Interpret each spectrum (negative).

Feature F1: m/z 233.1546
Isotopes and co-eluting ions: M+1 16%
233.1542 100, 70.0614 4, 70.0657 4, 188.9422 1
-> Best ion formula, uncertain: C15H21O2-. Another ion of the same compound would help confirm this. Retention 350 s. Energy setting: 21.5.

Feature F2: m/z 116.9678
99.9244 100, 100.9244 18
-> Reads as inorganic or metal-containing ion. A better scan would help confirm this. The spectrum may be mixed. Retention 352 s. Energy setting: 21.5.

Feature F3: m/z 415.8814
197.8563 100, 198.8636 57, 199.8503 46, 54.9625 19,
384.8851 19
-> Reads as inorganic or metal-containing ion. Retention 355 s. Energy setting: 21.5.

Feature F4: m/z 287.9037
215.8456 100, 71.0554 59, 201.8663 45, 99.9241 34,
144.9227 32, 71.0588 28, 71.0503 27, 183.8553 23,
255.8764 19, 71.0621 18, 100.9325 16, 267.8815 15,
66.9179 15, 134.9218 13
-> Reads as inorganic or metal-containing ion. Retention 358 s. Energy setting: 21.5.

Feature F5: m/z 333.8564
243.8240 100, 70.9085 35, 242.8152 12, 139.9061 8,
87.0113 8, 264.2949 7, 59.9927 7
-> Reads as inorganic or metal-containing ion. Retention 368 s. Energy setting: 21.5.

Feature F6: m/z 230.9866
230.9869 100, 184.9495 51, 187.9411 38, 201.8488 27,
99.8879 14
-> Reads as inorganic or metal-containing ion. Retention 371 s. Energy setting: 21.5.

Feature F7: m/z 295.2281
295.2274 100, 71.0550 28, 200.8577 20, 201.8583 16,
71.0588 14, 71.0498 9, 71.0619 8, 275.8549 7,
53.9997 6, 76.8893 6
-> Best ion formula, uncertain: C18H31O3-. The spectrum may be mixed. Retention 385 s. Energy setting: 21.5.

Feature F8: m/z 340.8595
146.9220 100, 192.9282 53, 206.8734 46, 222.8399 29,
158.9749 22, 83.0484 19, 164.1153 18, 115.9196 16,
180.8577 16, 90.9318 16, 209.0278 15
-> Reads as inorganic or metal-containing ion. The spectrum may be mixed. Retention 404 s. Energy setting: 21.5.

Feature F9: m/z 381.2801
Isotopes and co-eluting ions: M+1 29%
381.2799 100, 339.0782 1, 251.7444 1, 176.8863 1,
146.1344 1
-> Best ion formula, uncertain: C26H37O2-. Retention 408 s. Energy setting: 21.5.

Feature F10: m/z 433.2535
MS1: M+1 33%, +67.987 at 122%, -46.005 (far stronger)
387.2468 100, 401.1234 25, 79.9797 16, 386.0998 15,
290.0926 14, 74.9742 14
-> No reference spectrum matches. Ranked ion formulas (unconfirmed): C24H37N2O3S-, score 0.28. Losses from the precursor: CH2O2 to 387.2468. Retention 412 s. Energy setting: 21.5.

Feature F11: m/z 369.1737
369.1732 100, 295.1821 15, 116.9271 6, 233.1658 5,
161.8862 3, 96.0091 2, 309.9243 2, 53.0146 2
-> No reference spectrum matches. No confident formula. The spectrum may be mixed. Retention 448 s. Energy setting: 21.5.

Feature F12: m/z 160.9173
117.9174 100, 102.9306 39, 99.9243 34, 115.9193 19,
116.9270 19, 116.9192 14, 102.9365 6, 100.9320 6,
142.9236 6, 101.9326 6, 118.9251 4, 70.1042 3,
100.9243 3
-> Reads as inorganic or metal-containing ion. The spectrum may be mixed. Retention 484 s. Energy setting: 21.5.

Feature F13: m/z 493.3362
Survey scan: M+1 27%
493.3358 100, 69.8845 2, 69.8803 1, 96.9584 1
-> Best ion formula, uncertain: C29H49O4S-. Retention 527 s. Energy setting: 21.5.

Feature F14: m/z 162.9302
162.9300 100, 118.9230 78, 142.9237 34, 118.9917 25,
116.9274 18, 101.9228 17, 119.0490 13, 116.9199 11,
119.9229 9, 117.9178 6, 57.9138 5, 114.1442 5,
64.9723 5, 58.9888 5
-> Reads as inorganic or metal-containing ion. The spectrum may be mixed. Retention 531 s. Energy setting: 21.5.

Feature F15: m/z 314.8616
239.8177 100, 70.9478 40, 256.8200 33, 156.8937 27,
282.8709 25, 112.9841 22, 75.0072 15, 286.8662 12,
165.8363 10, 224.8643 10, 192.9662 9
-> Reads as inorganic or metal-containing ion. Retention 536 s. Energy setting: 21.5.

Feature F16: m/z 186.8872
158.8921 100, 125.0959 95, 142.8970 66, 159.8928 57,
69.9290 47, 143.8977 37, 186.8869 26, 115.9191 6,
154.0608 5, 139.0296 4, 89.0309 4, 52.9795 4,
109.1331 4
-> Reads as inorganic or metal-containing ion. The spectrum may be mixed. Retention 537 s. Energy setting: 21.5.

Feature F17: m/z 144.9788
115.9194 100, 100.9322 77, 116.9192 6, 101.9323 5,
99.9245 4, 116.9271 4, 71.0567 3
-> Reads as inorganic or metal-containing ion. The spectrum may be mixed. Retention 552 s. Energy setting: 21.5.

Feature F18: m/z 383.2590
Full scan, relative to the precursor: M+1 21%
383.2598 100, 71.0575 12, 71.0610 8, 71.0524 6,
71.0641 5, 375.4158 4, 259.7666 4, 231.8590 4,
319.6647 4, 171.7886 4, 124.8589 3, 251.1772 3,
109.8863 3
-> Best ion formula, uncertain: C25H35O3-. A better scan would help confirm this. Retention 553 s. Energy setting: 21.5.

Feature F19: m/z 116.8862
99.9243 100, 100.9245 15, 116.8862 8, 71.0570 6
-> Reads as inorganic or metal-containing ion. A better scan would help confirm this. The spectrum may be mixed. Retention 582 s. Energy setting: 21.5.

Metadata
Sample origin: Solanum lycopersicum
Acquired on: Thermo Q Exactive Plus Orbitrap
Run details: strain: Moneymaker; treatment: control (no waterlogging); extract: isopropanol/chloroform/methanol lipid extraction; method: C30 reversed phase, negative mode; material: roots; chromatography: Reversed phase; Thermo Accucore C30 (150 x 2.1mm,2.6um)
Title: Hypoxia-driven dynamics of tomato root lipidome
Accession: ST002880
